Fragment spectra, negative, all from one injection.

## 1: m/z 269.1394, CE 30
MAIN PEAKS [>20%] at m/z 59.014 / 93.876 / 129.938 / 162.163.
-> Ion formula probably C14H21O5-. A better scan would help confirm this. The spectrum may be mixed. Observed at 929 s.

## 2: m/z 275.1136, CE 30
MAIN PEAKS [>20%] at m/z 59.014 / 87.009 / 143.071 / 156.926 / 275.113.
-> Ion formula probably C12H19O7-. (p = 0.57) The spectrum may be mixed. Observed at 929 s.
Peak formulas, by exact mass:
- 275.113 C12H19O7- precursor
- 143.071 C7H11O3-
- 87.009 C3H3O3-
- 59.014 C2H3O2-

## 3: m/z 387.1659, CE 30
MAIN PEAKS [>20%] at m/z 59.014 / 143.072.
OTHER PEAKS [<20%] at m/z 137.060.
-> Ion formula probably C18H27O9-. (p = 0.87) The spectrum may be mixed. Observed at 929 s.
Peak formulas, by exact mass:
- 143.072 C7H11O3-
- 137.060 C8H9O2-
- 59.014 C2H3O2-

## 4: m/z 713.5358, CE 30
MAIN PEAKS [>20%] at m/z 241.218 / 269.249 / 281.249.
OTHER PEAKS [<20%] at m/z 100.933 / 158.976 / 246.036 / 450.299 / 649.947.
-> Ion formula probably C44H73O7-. A better scan would help confirm this. (p = 0.76). Observed at 930 s.
Peak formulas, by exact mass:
- 450.299 C26H42O6-•
- 281.249 C18H33O2-
- 269.249 C17H33O2-
- 241.218 C15H29O2-

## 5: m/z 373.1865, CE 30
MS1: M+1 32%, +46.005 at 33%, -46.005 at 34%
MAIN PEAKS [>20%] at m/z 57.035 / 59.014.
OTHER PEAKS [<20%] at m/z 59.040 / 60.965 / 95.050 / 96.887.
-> Ion formula probably C18H29O8-. (p = 0.73). Observed at 930 s.
Peak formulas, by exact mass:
- 95.050 C6H7O-
- 59.014 C2H3O2-
- 57.035 C3H5O-

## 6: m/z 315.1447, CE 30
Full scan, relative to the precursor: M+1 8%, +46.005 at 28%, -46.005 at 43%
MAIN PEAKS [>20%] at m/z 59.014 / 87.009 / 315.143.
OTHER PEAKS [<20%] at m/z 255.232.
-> Composition C15H23O7-; not identified further. A better scan would help confirm this. (p = 0.96). Observed at 930 s.
Peak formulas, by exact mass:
- 315.143 C15H23O7- precursor
- 87.009 C3H3O3-
- 59.014 C2H3O2-

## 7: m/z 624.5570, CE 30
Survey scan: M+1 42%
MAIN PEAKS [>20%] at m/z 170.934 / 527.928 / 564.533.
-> Composition C38H74NO5-; not identified further. Observed at 930 s.

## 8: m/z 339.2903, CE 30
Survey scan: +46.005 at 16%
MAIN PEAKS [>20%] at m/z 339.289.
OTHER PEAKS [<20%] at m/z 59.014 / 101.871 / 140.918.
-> Ion formula probably C21H39O3-. A better scan would help confirm this. Observed at 931 s.

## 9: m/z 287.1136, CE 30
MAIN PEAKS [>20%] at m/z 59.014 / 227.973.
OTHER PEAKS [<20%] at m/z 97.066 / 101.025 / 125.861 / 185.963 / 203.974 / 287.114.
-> Ion formula probably C13H19O7-. (p = 0.56) The spectrum may be mixed. Observed at 931 s.
Peak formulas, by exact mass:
- 287.114 C13H19O7- precursor
- 101.025 C4H5O3-
- 97.066 C6H9O-
- 59.014 C2H3O2-

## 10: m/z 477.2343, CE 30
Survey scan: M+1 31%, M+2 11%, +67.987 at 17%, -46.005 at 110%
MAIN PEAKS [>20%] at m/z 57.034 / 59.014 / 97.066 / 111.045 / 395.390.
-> Composition C22H37O11-; not identified further. A better scan would help confirm this. (p = 0.94). Observed at 931 s.
Peak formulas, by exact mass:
- 111.045 C6H7O2-
- 97.066 C6H9O-
- 59.014 C2H3O2-
- 57.034 C3H5O-

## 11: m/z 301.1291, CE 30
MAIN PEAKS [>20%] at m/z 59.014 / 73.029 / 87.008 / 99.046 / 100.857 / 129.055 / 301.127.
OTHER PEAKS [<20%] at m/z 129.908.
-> Ion formula probably C14H21O7-. (p = 0.87) The spectrum may be mixed. Observed at 931 s.
Peak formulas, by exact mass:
- 301.127 C14H21O7- precursor
- 129.055 C6H9O3-
- 99.046 C5H7O2-
- 87.008 C3H3O3-
- 73.029 C3H5O2-
- 59.014 C2H3O2-

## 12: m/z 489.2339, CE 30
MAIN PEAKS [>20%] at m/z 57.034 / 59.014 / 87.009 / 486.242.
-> Ion formula probably C23H37O11-. (p = 0.71) The spectrum may be mixed. Observed at 931 s.
Peak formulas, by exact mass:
- 87.009 C3H3O3-
- 59.014 C2H3O2-
- 57.034 C3H5O-

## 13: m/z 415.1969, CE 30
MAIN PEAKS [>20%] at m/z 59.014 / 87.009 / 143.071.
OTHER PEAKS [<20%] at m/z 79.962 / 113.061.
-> Ion formula probably C20H31O9-. (p = 0.71) The spectrum may be mixed. Observed at 931 s.
Peak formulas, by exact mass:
- 143.071 C7H11O3-
- 113.061 C6H9O2-
- 87.009 C3H3O3-
- 59.014 C2H3O2-

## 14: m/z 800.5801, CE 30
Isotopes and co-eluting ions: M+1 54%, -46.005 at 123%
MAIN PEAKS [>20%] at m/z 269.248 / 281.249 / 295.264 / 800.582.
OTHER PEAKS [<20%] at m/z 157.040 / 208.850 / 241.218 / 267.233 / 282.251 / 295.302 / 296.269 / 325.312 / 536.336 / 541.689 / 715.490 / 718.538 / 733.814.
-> Composition C44H83NO9P-; not identified further. Class: Glycerophospholipids. A better scan would help confirm this. (p = 0.95). Observed at 932 s.
Peak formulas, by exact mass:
- 800.582 C44H83NO9P- precursor
- 718.538 C39H77NO8P- (C5H6O lost)
- 536.336 C26H51NO8P-
- 295.264 C19H35O2-
- 281.249 C18H33O2-
- 269.248 C17H33O2-
- 267.233 C17H31O2-
- 241.218 C15H29O2-

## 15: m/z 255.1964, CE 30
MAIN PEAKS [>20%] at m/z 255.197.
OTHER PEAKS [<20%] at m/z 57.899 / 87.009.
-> Composition C15H27O3-; not identified further. A better scan would help confirm this. (p = 0.93) The spectrum may be mixed. Observed at 932 s.
Peak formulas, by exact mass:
- 255.197 C15H27O3- precursor
- 87.009 C3H3O3-

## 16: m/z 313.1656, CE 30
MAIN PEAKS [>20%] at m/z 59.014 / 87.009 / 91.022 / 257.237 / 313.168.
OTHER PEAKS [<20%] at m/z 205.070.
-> Ion formula probably C16H25O6-. (p = 0.77) The spectrum may be mixed. Observed at 932 s.
Peak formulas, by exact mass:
- 313.168 C16H25O6- precursor
- 87.009 C3H3O3-
- 59.014 C2H3O2-

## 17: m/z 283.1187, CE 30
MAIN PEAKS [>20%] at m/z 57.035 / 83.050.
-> Ion formula probably C14H19O6-. (p = 0.61) The spectrum may be mixed. Observed at 932 s.
Peak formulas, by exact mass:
- 83.050 C5H7O-
- 57.035 C3H5O-

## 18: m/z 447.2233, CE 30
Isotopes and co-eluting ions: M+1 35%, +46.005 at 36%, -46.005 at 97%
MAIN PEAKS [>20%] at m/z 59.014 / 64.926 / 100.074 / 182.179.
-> Composition C21H35O10-; not identified further. A better scan would help confirm this. Observed at 932 s.

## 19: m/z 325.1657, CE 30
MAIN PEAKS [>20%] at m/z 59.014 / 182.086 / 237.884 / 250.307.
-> Ion formula probably C17H25O6-. Another ion of the same compound would help confirm this. The spectrum may be mixed. Observed at 932 s.

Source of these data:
Organism or sample type: Caenorhabditis elegans
Mass spectrometer: Thermo Orbitrap ID-X Tribrid
Preparation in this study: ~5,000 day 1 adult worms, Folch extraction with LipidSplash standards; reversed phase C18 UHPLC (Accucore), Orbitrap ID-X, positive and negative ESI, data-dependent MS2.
Time: day 1 adult
Genotype: wild type
Material: whole worms (day 1 adults)
Method: negative mode lipidomics, C18
Medium: NGM plates with OP50, 51 mM NaCl
Title: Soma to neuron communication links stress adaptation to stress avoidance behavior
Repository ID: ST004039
